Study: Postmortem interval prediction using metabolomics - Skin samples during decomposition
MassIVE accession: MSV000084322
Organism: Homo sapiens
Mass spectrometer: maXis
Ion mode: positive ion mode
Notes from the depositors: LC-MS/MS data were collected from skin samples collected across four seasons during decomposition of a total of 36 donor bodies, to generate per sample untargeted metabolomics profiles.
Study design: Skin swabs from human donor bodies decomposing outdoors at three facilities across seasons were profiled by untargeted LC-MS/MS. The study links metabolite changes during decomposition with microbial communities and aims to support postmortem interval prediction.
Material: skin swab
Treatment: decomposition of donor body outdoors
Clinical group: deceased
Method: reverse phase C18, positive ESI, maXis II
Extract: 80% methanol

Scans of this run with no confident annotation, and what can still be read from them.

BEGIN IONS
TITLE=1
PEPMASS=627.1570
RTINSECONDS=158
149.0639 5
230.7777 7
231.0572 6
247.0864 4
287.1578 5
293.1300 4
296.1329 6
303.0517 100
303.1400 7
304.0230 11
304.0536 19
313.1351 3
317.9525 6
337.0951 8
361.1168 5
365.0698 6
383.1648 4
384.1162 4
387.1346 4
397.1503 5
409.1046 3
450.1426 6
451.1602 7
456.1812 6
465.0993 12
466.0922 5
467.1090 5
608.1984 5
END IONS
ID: Ion formula probably C27H31O17+. Estimated probability 0.87.
Peaks: m/z 293.1300 C23H17+ | m/z 303.0517 C15H11O7+ | m/z 303.1400 C21H19O2+ | m/z 361.1168 C15H21O10+ | m/z 365.0698 C13H17O12+ | m/z 397.1503 C19H25O9+ | m/z 451.1602 C22H27O10+ | m/z 465.0993 C21H21O12+

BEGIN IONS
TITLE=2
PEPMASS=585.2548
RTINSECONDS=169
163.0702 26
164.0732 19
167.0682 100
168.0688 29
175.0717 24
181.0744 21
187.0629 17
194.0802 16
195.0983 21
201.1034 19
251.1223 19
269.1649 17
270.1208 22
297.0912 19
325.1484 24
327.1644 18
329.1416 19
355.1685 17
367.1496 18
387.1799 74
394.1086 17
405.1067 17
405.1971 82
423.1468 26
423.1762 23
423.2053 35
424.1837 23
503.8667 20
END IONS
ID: Ion formula probably C28H41O13+. A better scan would help confirm this. Estimated probability 0.78.
Structure candidates for C28H40O13 [M+H]+, most likely first: COc1cc(CC(CO)C(COC2OC(CO)C(O)C(O)C2O)Cc2cc(OC)c(O)c(OC)c2)cc(OC)c1O (0.21) | COc1cc(CC(CO)C(CO)Cc2cc(OC)c(OC3OC(CO)C(O)C(O)C3O)c(OC)c2)cc(OC)c1O (0.06) | not listed (0.73)
Peaks: m/z 297.0912 C21H13O2+ | m/z 325.1484 C13H25O9+ | m/z 327.1644 C13H27O9+ | m/z 387.1799 C22H27O6+ | m/z 405.1067 C16H21O12+ | m/z 405.1971 C15H33O12+ | m/z 423.1468 C17H27O12+ | m/z 423.1762 C25H27O6+ | m/z 423.2053 C22H31O8+

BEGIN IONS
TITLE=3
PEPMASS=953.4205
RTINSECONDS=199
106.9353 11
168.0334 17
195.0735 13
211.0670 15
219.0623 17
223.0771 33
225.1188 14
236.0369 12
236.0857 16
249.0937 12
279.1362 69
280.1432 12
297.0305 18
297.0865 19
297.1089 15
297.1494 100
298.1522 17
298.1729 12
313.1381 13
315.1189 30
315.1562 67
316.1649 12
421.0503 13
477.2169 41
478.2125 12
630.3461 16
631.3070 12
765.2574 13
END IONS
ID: Likely formula C25H32O9 ([2M+H]+, ion C50H65O18+). This ion alone may not settle the call. Estimated probability 0.77.
Peaks: m/z 223.0771 C15H11O2+ | m/z 249.0937 C17H13O2+ | m/z 279.1362 C19H19O2+ | m/z 297.1494 C19H21O3+ | m/z 315.1189 C25H15+ | m/z 315.1562 C19H23O4+ | m/z 631.3070 C34H47O11+ | m/z 765.2574 C36H45O18+

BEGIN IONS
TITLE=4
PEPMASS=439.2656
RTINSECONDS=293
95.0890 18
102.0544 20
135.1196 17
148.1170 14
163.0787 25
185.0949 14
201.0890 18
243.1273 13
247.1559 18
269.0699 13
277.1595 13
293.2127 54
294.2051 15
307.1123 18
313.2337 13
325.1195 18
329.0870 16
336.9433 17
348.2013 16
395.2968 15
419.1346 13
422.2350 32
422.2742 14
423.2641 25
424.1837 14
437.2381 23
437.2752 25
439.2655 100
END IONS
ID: Precursor loses C3H9NO2 to 348.2013. Fragments with one fitting formula: 102.0544 C4H8NO2+.

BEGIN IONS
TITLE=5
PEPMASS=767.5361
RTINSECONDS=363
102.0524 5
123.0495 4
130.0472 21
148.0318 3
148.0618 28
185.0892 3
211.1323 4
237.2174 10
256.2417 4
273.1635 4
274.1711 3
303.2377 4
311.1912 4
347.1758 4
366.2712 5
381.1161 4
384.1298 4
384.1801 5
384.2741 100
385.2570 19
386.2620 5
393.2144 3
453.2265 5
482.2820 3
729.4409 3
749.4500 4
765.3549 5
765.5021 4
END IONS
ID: Ion formula probably C42H75N2O10+. This ion alone may not settle the call. Estimated probability 0.52.
Peaks: m/z 148.0618 C5H10NO4+ | m/z 273.1635 C21H21+ | m/z 384.1801 C22H26NO5+ | m/z 384.2741 C21H38NO5+ | m/z 453.2265 C22H33N2O8+

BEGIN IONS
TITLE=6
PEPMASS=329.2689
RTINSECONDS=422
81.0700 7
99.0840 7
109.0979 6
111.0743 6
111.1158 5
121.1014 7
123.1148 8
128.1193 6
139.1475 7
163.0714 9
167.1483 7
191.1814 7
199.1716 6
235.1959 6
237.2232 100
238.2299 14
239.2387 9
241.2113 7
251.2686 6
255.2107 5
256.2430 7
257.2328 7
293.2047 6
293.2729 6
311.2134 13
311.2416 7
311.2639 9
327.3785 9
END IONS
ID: Fragments with one fitting formula: 139.1475 C10H19+, 111.1158 C8H15+. Candidate ion formulas, none certain: C19H37O4+ (43% of fragment height).

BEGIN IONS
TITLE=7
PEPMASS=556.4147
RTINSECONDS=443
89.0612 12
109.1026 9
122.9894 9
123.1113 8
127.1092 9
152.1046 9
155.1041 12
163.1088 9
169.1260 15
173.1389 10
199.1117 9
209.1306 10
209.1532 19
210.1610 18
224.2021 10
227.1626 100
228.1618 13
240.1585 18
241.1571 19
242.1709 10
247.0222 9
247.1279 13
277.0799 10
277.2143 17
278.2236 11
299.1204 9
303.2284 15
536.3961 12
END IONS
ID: Fragments with one fitting formula: 109.1026 C8H13+, 89.0612 C4H9O2+.

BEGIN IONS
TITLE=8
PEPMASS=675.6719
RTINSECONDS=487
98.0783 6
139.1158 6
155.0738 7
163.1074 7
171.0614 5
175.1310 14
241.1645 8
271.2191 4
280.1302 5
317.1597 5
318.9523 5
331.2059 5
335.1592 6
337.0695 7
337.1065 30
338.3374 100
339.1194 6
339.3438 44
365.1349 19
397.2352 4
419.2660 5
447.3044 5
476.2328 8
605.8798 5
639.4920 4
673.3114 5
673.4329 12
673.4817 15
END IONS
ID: Ion formula probably C44H87N2O2+. This ion alone may not settle the call. Some main peaks are unassigned, so the spectrum may be mixed.
